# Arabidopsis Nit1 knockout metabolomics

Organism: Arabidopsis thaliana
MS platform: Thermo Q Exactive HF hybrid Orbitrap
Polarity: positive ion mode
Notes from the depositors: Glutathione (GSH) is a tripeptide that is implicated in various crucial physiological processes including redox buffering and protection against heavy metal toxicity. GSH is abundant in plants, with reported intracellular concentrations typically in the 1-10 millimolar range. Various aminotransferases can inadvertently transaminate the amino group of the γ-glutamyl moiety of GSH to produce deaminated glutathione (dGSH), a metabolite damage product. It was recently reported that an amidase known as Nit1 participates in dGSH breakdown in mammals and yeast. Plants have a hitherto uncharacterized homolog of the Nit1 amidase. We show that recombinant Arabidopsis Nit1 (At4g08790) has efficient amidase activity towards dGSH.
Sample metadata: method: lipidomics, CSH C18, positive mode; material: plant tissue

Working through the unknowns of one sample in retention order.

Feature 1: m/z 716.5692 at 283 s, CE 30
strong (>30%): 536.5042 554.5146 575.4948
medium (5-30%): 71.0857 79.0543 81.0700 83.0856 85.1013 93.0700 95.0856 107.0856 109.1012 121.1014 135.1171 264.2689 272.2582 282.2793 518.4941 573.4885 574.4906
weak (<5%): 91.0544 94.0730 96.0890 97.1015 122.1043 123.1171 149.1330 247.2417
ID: The ion is C40H78NO9+.
Fragment ions: 71.0857 = C5H11+; 79.0543 = C6H7+; 81.0700 = C6H9+; 83.0856 = C6H11+; 85.1013 = C6H13+; 93.0700 = C7H9+; 95.0856 = C7H11+; 97.1015 = C7H13+; 107.0856 = C8H11+; 109.1012 = C8H13+; 121.1014 = C9H13+; 135.1171 = C10H15+; 264.2689 = C18H34N+; 272.2582 = C16H34NO2+; 282.2793 = C18H36NO+; 518.4941 = C34H64NO2+; 536.5042 = C34H66NO3+; 554.5146 = C34H68NO4+; 573.4885 = C37H65O4+

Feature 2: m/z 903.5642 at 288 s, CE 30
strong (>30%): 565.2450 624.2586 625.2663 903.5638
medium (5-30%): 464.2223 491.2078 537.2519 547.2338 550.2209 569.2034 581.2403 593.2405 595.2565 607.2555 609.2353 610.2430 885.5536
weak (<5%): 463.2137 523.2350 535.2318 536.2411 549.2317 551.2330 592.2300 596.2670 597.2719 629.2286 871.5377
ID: Tentative composition C55H75N4O7+. This spectrum alone may not be enough to confirm it.
Fragment ions: 464.2223 = C31H30NO3+; 547.2338 = C33H31N4O4+; 565.2450 = C33H33N4O5+; 569.2034 = C31H29N4O7+; 581.2403 = C33H33N4O6+; 593.2405 = C34H33N4O6+; 595.2565 = C34H35N4O6+; 607.2555 = C35H35N4O6+; 609.2353 = C34H33N4O7+; 610.2430 = C34H34N4O7+•; 624.2586 = C35H36N4O7+•; 625.2663 = C35H37N4O7+; 885.5536 = C55H73N4O6+ (H2O lost); 903.5638 = C55H75N4O7+ (precursor)
Structure candidates for C55H74N4O7 [M+H]+, most likely first: C=Cc1c(C)c2cc3nc(c4c5nc(cc6[nH]c(cc1[nH]2)c(C)c6CC)C(C)=C5C(=O)OC4(O)C(=O)OC)C(CCC(=O)OCC=C(C)CCCC(C)CCCC(C)CCCC(C)C)C3C, p=0.12; not listed, p=0.88

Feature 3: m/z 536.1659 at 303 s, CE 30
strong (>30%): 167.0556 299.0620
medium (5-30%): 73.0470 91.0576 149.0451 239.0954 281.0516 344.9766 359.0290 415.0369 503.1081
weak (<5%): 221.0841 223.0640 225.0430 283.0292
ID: Likely siloxane background ion.

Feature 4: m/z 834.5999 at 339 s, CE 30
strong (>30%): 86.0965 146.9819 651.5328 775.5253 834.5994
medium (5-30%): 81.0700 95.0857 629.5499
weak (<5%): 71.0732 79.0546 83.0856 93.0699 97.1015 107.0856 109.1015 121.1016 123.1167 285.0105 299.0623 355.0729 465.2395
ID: Ion C46H86NNaO8P+, likely [M+Na]+ of C46H86NO8P; structure open.
Fragment ions: 81.0700 = C6H9+; 83.0856 = C6H11+; 86.0965 = C5H12N+; 95.0857 = C7H11+; 109.1015 = C8H13+; 146.9819 = C2H5NaO4P+; 775.5253 = C43H77NaO8P+ (C3H9N lost); 834.5994 = C46H86NNaO8P+ (precursor)

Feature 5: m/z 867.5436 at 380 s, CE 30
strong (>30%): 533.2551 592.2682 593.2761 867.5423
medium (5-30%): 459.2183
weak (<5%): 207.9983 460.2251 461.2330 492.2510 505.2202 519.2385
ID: Tentative composition C55H71N4O5+.
Fragment ions: 533.2551 = C33H33N4O3+; 592.2682 = C35H36N4O5+•; 593.2761 = C35H37N4O5+; 867.5423 = C55H71N4O5+ (precursor)

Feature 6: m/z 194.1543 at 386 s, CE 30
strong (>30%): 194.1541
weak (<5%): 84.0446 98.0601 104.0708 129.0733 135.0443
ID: Tentative composition C12H20NO+. This spectrum alone may not be enough to confirm it.

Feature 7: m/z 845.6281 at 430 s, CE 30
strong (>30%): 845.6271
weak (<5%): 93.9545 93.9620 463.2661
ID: [M+Na]+ of C52H86O7; probably CCC=CCC=CCC=CCCCCCCCC(=O)OCC1OC(OC2CCC3(C)C(=CCC4C3CCC3(C)C(C(C)CCC(C)C(C)C)CCC43)C2)C(O)C(O)C1O or a near isomer.

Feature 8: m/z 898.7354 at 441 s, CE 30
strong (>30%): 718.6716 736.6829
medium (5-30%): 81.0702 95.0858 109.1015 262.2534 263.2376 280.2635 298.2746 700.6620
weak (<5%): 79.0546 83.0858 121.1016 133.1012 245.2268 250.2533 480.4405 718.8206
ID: Tentatively the lipid HexCer 46:2;O4 (C52H99NO10, [M+H]+).
Fragment ions: 81.0702 = C6H9+; 83.0858 = C6H11+; 95.0858 = C7H11+; 109.1015 = C8H13+; 262.2534 = C18H32N+; 263.2376 = C18H31O+; 280.2635 = C18H34NO+; 298.2746 = C18H36NO2+; 700.6620 = C46H86NO3+; 718.6716 = C46H88NO4+; 736.6829 = C46H90NO5+
